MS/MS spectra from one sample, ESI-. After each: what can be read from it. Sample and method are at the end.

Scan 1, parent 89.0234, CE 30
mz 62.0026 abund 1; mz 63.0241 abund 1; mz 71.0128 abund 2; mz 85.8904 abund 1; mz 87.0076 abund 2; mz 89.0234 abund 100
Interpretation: Precursor loses H2O to 71.0128. C3H5O3-; most likely C3H6O3 as [M-H]-. No structure assigned. Eluted at 3.7 min.

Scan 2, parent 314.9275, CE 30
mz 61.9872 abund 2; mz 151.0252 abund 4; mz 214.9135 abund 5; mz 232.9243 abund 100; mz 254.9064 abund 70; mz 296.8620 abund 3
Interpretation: Reads as inorganic or metal-containing ion. (p = 0.80). Eluted at 3.8 min.

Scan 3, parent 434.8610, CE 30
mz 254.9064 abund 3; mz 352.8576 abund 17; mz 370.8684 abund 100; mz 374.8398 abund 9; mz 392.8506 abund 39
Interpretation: Reads as inorganic or metal-containing ion. (p = 0.80). Eluted at 3.9 min.

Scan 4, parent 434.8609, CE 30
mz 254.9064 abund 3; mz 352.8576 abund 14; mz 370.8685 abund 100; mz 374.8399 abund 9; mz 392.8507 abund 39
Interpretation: Reads as inorganic or metal-containing ion. (p = 0.80). Eluted at 3.8 min.

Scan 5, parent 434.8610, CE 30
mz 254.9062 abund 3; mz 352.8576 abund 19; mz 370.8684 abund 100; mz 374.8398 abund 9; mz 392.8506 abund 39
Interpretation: Reads as inorganic or metal-containing ion. (p = 0.80). Eluted at 3.7 min.

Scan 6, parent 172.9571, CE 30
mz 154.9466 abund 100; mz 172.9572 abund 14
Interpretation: Reads as inorganic or metal-containing ion. (p = 0.80). Eluted at 3.8 min.

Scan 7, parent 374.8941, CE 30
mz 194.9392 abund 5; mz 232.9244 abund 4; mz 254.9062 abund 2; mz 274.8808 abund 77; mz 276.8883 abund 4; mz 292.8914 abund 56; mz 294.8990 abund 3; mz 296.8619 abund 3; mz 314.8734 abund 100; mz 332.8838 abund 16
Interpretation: Reads as inorganic or metal-containing ion. (p = 0.80). Eluted at 3.8 min.

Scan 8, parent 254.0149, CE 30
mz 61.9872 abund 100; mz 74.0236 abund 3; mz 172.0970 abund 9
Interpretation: Candidate ion formulas, none certain: C7H12NO5S2- 0.20. Eluted at 3.7 min.

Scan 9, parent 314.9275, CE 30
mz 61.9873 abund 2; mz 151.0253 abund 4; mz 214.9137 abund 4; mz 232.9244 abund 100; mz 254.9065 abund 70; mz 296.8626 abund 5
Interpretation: Reads as inorganic or metal-containing ion. (p = 0.80). Eluted at 3.9 min.

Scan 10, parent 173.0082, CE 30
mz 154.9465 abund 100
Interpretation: Best ion formula, uncertain: C5H2N4NaO2-. Another ion of the same compound would help confirm this. Much of the strong signal is not assigned to this ion. The spectrum may be mixed. Eluted at 3.7 min.

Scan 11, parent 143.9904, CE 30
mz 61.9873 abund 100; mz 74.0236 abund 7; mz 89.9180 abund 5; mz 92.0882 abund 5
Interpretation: Reads as inorganic or metal-containing ion. (p = 0.65). Eluted at 3.9 min.

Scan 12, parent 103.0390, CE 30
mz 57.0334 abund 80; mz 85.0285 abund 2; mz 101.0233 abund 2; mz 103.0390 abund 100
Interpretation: Precursor loses CH2O2 to 57.0334. Eluted at 3.7 min.

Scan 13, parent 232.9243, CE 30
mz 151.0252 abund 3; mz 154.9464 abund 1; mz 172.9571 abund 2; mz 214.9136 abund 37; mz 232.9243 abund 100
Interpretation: Reads as inorganic or metal-containing ion. (p = 0.80). Eluted at 3.7 min.

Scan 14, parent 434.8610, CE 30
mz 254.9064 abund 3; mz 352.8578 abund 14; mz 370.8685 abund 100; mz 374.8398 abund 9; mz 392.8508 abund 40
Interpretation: Reads as inorganic or metal-containing ion. (p = 0.80). Eluted at 3.9 min.

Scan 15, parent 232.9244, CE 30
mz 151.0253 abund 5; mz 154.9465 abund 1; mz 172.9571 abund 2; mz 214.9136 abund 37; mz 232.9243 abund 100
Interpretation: Reads as inorganic or metal-containing ion. (p = 0.80). Eluted at 3.8 min.

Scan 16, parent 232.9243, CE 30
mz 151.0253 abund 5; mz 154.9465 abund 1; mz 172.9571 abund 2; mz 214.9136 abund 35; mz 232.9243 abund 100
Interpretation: Reads as inorganic or metal-containing ion. (p = 0.80). Eluted at 3.9 min.

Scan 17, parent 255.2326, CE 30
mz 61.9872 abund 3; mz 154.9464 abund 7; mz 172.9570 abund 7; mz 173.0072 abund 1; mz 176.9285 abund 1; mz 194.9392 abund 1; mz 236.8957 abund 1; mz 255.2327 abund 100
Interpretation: Best ion formula, uncertain: C16H31O2-. A better scan would help confirm this. Eluted at 3.9 min.

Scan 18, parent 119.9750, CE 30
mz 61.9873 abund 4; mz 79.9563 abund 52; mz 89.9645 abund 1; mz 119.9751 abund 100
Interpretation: C2H2NO3S-; most likely C2H3NO3S as [M-H]-. No structure assigned. (p = 0.84). Eluted at 3.9 min.
Candidates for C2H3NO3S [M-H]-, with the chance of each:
- 11% cyanomethanesulfonic acid, N#CCS(=O)(=O)O
- 4% oxirene-2-sulfonamide, NS(=O)(=O)C1=CO1
- 85% something else

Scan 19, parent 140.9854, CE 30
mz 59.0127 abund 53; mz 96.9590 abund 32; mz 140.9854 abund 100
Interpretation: Best ion formula, uncertain: C2H5O5S-. A better scan would help confirm this. (p = 0.84) The spectrum may be mixed. Eluted at 3.7 min.

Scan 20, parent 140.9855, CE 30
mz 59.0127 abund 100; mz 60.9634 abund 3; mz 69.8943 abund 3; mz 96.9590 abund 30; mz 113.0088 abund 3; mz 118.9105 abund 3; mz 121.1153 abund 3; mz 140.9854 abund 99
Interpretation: Best ion formula, uncertain: C2H5O5S-. A better scan would help confirm this. (p = 0.83) The spectrum may be mixed. Eluted at 3.8 min.

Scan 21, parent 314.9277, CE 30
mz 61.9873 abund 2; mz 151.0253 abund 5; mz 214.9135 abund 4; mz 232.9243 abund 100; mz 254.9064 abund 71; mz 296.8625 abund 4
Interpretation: Reads as inorganic or metal-containing ion. (p = 0.80). Eluted at 3.8 min.

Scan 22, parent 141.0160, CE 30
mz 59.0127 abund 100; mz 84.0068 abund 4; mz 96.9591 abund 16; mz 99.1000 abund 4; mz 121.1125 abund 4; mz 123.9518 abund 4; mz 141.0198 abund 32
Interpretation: Best ion formula, uncertain: C4H6NaO4-. Another ion of the same compound would help confirm this. (p = 0.54). Eluted at 3.9 min.

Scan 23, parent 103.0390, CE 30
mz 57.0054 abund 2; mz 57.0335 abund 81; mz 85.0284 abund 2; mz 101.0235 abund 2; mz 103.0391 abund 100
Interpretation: Precursor loses CH2O2 to 57.0335. Eluted at 3.8 min.

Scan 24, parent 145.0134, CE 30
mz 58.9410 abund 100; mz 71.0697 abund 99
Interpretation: Best ion formula, uncertain: C5H5O5-. A better scan would help confirm this. Eluted at 3.8 min.

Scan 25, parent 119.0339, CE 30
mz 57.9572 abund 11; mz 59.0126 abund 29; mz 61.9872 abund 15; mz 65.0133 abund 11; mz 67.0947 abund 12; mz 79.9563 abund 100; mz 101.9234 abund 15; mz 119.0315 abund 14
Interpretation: Precursor loses C2H4O2 to 59.0126. Eluted at 3.8 min.

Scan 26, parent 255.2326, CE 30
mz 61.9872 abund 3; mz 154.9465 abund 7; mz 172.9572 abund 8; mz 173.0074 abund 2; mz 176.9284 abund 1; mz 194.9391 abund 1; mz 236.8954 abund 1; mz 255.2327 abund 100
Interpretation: Best ion formula, uncertain: C16H31O2-. Eluted at 3.8 min.

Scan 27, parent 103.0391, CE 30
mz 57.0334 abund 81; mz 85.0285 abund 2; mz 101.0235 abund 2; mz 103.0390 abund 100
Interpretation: Precursor loses CH2O2 to 57.0334. Eluted at 3.8 min.

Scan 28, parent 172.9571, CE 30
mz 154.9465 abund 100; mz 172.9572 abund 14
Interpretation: Reads as inorganic or metal-containing ion. (p = 0.80). Eluted at 3.7 min.

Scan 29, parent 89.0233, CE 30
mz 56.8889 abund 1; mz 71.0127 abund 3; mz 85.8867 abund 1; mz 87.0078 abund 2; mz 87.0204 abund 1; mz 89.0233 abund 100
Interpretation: Precursor loses H2O to 71.0127. Eluted at 3.8 min.

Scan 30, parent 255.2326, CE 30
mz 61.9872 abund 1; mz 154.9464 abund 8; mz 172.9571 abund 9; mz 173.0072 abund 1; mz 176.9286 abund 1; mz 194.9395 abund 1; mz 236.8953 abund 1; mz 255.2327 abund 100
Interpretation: Best ion formula, uncertain: C16H31O2-. Eluted at 3.7 min.

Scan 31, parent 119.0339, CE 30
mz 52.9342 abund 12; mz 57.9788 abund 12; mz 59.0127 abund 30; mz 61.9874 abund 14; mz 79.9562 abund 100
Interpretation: Precursor loses C2H4O2 to 59.0127. Eluted at 3.9 min.

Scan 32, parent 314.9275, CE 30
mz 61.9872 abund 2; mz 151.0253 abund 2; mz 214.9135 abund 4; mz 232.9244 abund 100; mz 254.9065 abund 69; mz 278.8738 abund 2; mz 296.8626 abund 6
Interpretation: Reads as inorganic or metal-containing ion. (p = 0.80). Eluted at 3.7 min.

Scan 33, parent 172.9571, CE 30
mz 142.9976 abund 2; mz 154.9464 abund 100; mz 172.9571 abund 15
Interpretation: Reads as inorganic or metal-containing ion. (p = 0.80). Eluted at 3.9 min.

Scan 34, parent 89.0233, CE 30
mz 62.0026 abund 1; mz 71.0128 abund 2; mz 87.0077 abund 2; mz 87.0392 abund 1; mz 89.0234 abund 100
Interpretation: Precursor loses H2O to 71.0128. C3H5O3-; most likely C3H6O3 as [M-H]-. No structure assigned. Eluted at 3.9 min.

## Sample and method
Species: Mus musculus
Instrument: Thermo Q Exactive HF-X Orbitrap
Preparation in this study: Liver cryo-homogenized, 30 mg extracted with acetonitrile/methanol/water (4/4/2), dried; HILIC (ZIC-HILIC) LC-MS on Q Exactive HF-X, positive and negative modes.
Material: Liver
Extract: acetonitrile/methanol/water 4/4/2
Method: HILIC negative mode
Treatment: fed (control)
Genotype: wild type
Title: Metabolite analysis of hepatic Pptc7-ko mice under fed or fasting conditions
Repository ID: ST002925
